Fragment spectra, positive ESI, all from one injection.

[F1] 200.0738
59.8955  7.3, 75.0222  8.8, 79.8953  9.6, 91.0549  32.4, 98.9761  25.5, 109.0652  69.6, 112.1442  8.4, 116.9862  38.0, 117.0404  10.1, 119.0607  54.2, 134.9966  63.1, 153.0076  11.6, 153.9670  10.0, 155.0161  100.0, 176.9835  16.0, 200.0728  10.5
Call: Composition C9H14NO2S+; not identified further. The spectrum may be mixed. RT 0.4 min.

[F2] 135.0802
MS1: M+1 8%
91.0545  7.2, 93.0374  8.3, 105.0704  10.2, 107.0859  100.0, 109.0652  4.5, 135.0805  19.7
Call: Ion C9H11O+, likely [M+H]+ of C9H10O; structure open. Likely class: Benzene and substituted derivatives. RT 0.5 min.
Fragment ions: 135.0805 C9H11O+ (precursor); 109.0652 C7H9O+ (C2H2 lost); 107.0859 C8H11+ (CO lost); 105.0704 C8H9+ (CH2O lost); 91.0545 C7H7+ (C2H4O lost)
Structure candidates for C9H10O [M+H]+, most likely first: 3,4-Dimethylbenzaldehyde, Cc1ccc(C=O)cc1C, p=0.15; 2,4-Dimethylbenzaldehyde, Cc1ccc(C=O)c(C)c1, p=0.07; 3,5-Dimethylbenzaldehyde, Cc1cc(C)cc(C=O)c1, p=0.04; something else, p=0.74

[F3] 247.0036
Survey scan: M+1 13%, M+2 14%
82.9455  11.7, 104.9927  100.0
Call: Formula candidates: C5H12O7PS+ (43% of fragment height). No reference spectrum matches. RT 0.5 min.

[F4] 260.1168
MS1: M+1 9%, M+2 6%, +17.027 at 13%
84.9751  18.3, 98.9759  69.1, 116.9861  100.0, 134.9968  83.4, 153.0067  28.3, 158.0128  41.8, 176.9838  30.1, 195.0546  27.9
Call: Probably not a sample metabolite as such: calcium adduct ion, CaC10H22NO4+. RT 0.7 min.

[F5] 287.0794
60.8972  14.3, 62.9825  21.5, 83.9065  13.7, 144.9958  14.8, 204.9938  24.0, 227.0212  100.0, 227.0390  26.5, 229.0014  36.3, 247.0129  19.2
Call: Formula candidates: C11H16N2O5P+ (53% of fragment height). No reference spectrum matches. The spectrum may be mixed. RT 0.7 min.

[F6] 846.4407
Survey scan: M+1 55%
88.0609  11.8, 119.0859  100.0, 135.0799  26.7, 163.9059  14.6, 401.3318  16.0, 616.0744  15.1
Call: [2M+NH4]+ of C24H30O6; best candidate, uncertain: Dimethyldibenzylidene sorbitol, Cc1ccc(C2OC3COC(c4ccc(C)c(C)c4)OC3C(C(O)CO)O2)cc1C. This ion alone may not settle the call. RT 0.8 min.
Fragment ions: 401.3318 C26H43NO2+•; 135.0799 C9H11O+; 119.0859 C9H11+

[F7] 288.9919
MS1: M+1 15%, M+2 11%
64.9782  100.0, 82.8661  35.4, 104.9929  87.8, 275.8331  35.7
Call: Likely inorganic or metal-containing ion. RT 0.9 min.

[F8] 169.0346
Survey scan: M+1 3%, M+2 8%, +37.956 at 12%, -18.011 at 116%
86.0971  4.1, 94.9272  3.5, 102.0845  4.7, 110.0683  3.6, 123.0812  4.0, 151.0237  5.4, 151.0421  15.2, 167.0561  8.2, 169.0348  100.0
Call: Precursor loses H2O to 151.0237. No formula scored well. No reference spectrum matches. RT 1.2 min.

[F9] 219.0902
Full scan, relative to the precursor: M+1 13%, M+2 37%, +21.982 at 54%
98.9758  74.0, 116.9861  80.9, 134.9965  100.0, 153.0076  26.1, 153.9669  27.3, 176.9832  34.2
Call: Probably not a sample metabolite as such: calcium adduct ion, CaC8H19O4+. RT 1.2 min.

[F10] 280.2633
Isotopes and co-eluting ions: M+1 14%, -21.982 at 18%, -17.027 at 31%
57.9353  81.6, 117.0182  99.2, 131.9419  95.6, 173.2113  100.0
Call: Best ion formula, uncertain: C18H34NO+. Some main peaks are unassigned, so the spectrum may be mixed. RT 1.4 min.

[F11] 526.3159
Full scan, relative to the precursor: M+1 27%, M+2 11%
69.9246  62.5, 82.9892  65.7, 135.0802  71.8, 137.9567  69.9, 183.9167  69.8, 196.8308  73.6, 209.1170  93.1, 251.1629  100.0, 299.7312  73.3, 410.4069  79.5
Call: Best ion formula, uncertain: C31H44NO6+. The call may need more than this one scan. Some main peaks are unassigned, so the spectrum may be mixed. RT 1.4 min.

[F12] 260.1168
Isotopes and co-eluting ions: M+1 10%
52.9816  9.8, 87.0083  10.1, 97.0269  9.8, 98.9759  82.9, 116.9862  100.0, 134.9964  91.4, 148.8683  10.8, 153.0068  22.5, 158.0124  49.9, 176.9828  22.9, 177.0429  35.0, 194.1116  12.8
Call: Probably not a sample metabolite as such: calcium adduct ion, CaC10H22NO4+. RT 1.5 min.

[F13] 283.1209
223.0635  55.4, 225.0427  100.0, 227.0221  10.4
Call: Likely siloxane background ion. RT 1.6 min.

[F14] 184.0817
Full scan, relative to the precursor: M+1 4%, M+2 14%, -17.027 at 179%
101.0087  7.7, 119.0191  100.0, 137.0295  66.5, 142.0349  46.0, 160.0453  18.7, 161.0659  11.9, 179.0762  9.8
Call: Probably not a sample metabolite as such: magnesium adduct ion, MgC7H14NO3+. RT 1.7 min.

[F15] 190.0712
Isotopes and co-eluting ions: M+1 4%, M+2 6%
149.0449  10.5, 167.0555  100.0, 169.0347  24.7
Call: Likely siloxane background ion. RT 1.7 min.

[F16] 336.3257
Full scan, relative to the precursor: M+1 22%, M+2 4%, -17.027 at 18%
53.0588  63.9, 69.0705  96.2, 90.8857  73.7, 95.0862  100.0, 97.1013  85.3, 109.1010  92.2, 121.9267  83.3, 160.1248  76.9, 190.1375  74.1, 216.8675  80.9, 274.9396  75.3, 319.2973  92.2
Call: Best ion formula, uncertain: C22H42NO+. RT 1.8 min.

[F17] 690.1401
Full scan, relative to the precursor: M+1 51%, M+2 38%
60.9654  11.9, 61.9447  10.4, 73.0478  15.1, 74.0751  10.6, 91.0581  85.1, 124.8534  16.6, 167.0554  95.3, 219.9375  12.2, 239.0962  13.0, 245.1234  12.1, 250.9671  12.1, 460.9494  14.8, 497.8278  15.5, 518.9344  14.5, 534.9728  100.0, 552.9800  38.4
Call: No formula scored well. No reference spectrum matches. RT 2.0 min.

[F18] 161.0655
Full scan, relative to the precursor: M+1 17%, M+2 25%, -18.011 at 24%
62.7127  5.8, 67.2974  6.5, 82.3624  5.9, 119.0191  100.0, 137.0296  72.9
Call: Probably not a sample metabolite as such: magnesium adduct ion, MgC5H13O4+. RT 2.2 min.

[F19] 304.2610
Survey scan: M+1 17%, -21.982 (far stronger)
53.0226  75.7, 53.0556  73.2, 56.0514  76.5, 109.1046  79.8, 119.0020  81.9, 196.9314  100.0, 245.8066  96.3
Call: Composition C18H35NNaO+; not identified further. This ion alone may not settle the call. Some main peaks are unassigned, so the spectrum may be mixed. RT 2.2 min.

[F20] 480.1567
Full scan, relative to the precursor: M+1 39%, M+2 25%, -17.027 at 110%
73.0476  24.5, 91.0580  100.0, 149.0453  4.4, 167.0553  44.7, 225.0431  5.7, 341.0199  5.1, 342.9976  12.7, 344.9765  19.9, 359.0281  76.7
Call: Likely siloxane background ion. RT 2.4 min.

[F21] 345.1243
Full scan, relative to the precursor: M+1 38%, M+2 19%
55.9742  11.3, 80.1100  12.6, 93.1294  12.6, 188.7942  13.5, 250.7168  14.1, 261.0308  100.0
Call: Formula candidates: C21H17N2O3+ (36% of fragment height). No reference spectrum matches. RT 2.6 min.

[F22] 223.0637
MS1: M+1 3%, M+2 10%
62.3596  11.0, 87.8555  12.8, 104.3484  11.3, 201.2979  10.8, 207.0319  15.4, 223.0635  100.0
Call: Best ion formula, uncertain: C9H19S3+. A better scan would help confirm this. RT 2.8 min.

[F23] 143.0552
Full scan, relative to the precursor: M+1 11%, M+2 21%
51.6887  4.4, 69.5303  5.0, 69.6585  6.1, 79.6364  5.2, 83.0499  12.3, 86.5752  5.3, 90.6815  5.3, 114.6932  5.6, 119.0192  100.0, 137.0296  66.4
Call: Probably not a sample metabolite as such: magnesium adduct ion, MgC5H11O3+. RT 2.8 min.

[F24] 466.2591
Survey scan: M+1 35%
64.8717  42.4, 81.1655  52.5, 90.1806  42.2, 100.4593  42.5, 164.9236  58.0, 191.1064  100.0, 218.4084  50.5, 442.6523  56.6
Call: Composition C28H36NO5+; not identified further. A better scan would help confirm this. Some main peaks are unassigned, so the spectrum may be mixed. RT 2.9 min.

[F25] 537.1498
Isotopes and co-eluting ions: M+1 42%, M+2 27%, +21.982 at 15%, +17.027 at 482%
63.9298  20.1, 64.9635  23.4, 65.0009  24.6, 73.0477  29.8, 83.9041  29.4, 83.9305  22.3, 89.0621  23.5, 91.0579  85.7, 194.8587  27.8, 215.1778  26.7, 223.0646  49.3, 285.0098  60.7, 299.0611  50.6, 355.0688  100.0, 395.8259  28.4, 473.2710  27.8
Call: Likely siloxane background ion. RT 2.9 min.

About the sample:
Organism: Homo sapiens
MS platform: Thermo Scientific Q Exactive Orbitrap
Study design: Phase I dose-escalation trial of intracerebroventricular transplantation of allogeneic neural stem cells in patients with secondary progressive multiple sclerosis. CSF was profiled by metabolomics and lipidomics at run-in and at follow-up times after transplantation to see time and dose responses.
Method: lipidomics positive mode
Time: 12 months after transplantation
Treatment: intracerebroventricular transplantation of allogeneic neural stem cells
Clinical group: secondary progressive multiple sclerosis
Material: cerebrospinal fluid
Study: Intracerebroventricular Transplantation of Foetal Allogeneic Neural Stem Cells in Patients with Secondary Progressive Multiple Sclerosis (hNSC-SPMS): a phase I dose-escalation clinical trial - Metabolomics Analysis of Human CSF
